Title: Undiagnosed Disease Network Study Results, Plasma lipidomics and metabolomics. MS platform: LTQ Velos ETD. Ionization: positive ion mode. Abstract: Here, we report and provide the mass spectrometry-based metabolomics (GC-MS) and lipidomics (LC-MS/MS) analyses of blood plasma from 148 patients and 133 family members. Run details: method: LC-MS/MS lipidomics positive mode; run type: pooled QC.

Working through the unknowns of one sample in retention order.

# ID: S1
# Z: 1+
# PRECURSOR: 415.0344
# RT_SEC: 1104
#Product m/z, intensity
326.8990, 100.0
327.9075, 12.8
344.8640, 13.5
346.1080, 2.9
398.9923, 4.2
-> Likely inorganic or metal-containing ion.

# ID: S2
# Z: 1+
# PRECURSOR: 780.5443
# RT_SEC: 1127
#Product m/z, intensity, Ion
95.0850, 2.6, 
146.9815, 100.0, C2H5NaO4P+
184.0729, 14.0, 
263.2365, 2.5, 
441.2365, 2.3, 
465.2369, 7.3, C23H39NaO6P+
575.5023, 48.9, 
597.4846, 77.9, 
721.4772, 17.1, C39H71NaO8P+ (C3H9N lost)
780.5506, 4.8, C42H80NNaO8P+ (precursor)
-> Likely formula C42H80NO8P ([M+Na]+, ion C42H80NNaO8P+). Likely class: Glycerophospholipids.

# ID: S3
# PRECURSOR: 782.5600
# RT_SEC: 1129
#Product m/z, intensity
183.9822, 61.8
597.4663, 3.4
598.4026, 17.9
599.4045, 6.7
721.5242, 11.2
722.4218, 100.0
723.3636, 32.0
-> Ion formula probably C44H81NO8P+. Some main peaks are unassigned, so the spectrum may be mixed.

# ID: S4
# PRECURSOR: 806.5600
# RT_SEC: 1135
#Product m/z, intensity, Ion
146.9815, 49.8, C2H5NaO4P+
184.0729, 16.4, 
465.2364, 2.7, 
601.5181, 26.9, 
623.4993, 100.0, 
747.4926, 59.1, C41H73NaO8P+ (C3H9N lost)
806.5660, 36.5, C44H82NNaO8P+ (precursor)
-> Likely the lipid PC 36:3 (C44H82NO8P, [M+Na]+).

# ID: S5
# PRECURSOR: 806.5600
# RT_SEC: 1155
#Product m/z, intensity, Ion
146.9815, 43.5, C2H5NaO4P+
184.0729, 7.6, 
491.2527, 2.7, 
601.5182, 24.3, C39H69O4+
623.4995, 100.0, 
747.4928, 60.4, C41H73NaO8P+ (C3H9N lost)
806.5660, 35.7, C44H82NNaO8P+ (precursor)
-> Likely the lipid PC 36:3 (C44H82NO8P, [M+Na]+).

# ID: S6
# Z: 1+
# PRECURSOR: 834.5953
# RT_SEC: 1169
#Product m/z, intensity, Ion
183.9791, 100.0, 
650.5117, 7.6, 
651.4392, 9.1, C37H64O7P+ (C11H21NO lost)
773.4075, 2.8, 
774.3981, 32.7, 
775.4130, 60.3, 
776.3668, 2.1, 
-> Likely formula C48H84NO8P ([M+H]+, ion C48H85NO8P+). A better scan would help confirm this.

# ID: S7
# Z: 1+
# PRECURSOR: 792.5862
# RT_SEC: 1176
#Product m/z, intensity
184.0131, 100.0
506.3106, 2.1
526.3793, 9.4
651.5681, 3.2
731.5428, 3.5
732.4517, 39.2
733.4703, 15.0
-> Tentatively the lipid PC 38:4 (C46H84NO8P, [M+H-H2O]+).

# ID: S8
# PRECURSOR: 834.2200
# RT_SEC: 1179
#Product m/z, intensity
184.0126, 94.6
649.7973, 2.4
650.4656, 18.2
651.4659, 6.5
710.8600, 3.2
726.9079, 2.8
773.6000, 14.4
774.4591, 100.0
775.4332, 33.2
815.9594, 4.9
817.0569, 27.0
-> Likely siloxane background ion. A better scan would help confirm this.

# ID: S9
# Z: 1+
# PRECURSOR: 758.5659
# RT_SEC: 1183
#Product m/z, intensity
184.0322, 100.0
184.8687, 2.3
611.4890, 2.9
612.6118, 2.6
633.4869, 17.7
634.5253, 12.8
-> Composition C42H81NO8P+; not identified further. A better scan would help confirm this.

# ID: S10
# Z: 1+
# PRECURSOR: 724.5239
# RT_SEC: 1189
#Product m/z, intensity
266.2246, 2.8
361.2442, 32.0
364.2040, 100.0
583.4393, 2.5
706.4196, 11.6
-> Ion formula probably C41H75NO7P+. A better scan would help confirm this.

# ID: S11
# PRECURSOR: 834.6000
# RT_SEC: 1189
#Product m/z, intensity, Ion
183.9911, 100.0, C7H5O4P+•
650.5093, 3.8, 
651.5218, 2.8, 
773.5831, 2.9, 
774.5223, 26.8, 
775.4765, 15.1, 
-> Ion formula probably C48H85NO8P+.

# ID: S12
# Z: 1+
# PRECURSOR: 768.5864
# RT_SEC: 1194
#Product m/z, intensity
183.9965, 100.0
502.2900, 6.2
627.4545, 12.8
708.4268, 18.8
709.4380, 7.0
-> Ion formula probably C44H83NO7P+.

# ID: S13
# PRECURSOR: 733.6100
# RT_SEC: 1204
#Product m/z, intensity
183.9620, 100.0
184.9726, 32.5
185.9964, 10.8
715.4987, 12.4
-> Ion formula probably C41H84N2O6P+. The selected precursor is its M+2 isotope peak.

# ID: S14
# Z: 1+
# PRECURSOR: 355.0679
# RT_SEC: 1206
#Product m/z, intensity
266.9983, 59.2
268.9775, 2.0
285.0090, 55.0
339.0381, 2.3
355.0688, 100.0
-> Likely siloxane background ion.

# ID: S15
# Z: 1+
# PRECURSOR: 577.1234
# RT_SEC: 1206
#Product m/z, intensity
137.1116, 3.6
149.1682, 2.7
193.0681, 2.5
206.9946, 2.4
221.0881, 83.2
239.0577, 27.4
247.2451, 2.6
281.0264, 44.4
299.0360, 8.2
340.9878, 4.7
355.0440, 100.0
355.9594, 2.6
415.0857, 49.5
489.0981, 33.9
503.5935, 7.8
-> Likely siloxane background ion. A better scan would help confirm this.

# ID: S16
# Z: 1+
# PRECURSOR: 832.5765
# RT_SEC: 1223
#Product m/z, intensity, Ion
146.9815, 37.7, C2H5NaO4P+
341.3043, 7.1, C21H41O3+
489.2371, 4.3, C25H39NaO6P+
627.5343, 15.0, C41H71O4+
649.5151, 100.0, 
773.5084, 17.6, C43H75NaO8P+ (C3H9N lost)
832.5822, 5.0, C46H84NNaO8P+ (precursor)
-> Tentatively the lipid PC 38:4 (C46H84NO8P, [M+Na]+).

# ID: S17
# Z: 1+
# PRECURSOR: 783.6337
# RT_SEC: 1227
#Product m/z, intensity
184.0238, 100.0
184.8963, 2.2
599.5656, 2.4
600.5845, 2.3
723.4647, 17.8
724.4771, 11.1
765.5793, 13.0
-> Composition C45H88N2O6P+; not identified further. A better scan would help confirm this.

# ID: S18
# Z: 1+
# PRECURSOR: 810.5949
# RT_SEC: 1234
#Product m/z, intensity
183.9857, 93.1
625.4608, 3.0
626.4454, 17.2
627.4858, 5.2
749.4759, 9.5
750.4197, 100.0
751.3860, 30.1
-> Ion formula probably C46H85NO8P+. Some main peaks are unassigned, so the spectrum may be mixed.

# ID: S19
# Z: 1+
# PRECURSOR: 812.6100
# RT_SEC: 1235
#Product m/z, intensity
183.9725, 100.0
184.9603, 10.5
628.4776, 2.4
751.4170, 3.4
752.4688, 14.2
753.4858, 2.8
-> Ion formula probably C44H88NNaO8P+.

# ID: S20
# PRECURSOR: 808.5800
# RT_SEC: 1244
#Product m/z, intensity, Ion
146.9815, 61.9, C2H5NaO4P+
184.0729, 17.0, 
465.2369, 3.8, 
603.5341, 34.0, C39H71O4+
625.5156, 100.0, 
749.5080, 59.8, C41H75NaO8P+ (C3H9N lost)
808.5813, 32.8, C44H84NNaO8P+ (precursor)
-> Ion formula probably C44H84NNaO8P+. Likely class: Glycerophospholipids.

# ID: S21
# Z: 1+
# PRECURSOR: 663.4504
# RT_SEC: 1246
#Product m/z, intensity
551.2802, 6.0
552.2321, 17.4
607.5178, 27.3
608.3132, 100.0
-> Composition C42H64O4P+; not identified further. A better scan would help confirm this. Some main peaks are unassigned, so the spectrum may be mixed.

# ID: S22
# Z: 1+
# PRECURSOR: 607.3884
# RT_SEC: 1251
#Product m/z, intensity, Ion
383.1396, 2.6, 
439.2025, 22.9, C26H32O4P+ (C12H24 lost)
495.2650, 100.0, C30H40O4P+ (C8H16 lost)
551.3271, 28.0, C34H48O4P+ (C4H8 lost)
607.3895, 2.0, C38H56O4P+ (precursor)
-> Likely formula C38H55O4P ([M+H]+, ion C38H56O4P+). Likely class: Organic phosphoric acids and derivatives.
Structure candidates for C38H55O4P [M+H]+, most likely first: CC(C)(C)c1ccc(OP(=O)(Oc2ccc(C(C)(C)C)cc2C(C)(C)C)Oc2ccc(C(C)(C)C)cc2C(C)(C)C)cc1 (in silico) 0.16; (2-tert-butylphenyl) bis(2,4-ditert-butylphenyl) phosphate, CC(C)(C)c1ccc(OP(=O)(Oc2ccccc2C(C)(C)C)Oc2ccc(C(C)(C)C)cc2C(C)(C)C)c(C(C)(C)C)c1 0.04; other 0.80

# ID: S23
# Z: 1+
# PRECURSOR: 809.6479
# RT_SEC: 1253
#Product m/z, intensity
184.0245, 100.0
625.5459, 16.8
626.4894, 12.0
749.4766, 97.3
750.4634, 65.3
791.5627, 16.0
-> Ion formula probably C47H90N2O6P+. A better scan would help confirm this. Some main peaks are unassigned, so the spectrum may be mixed.

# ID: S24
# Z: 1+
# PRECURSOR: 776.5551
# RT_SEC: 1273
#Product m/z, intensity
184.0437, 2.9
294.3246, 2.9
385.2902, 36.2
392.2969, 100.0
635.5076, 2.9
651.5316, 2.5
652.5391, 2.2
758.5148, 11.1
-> Composition C45H79NO7P+; not identified further. A better scan would help confirm this.

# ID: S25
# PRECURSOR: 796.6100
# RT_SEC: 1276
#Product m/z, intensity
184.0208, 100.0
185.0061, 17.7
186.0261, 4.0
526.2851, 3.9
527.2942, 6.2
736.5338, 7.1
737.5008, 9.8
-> Ion formula probably C46H85NO7P+. The selected precursor is its M+2 isotope peak.
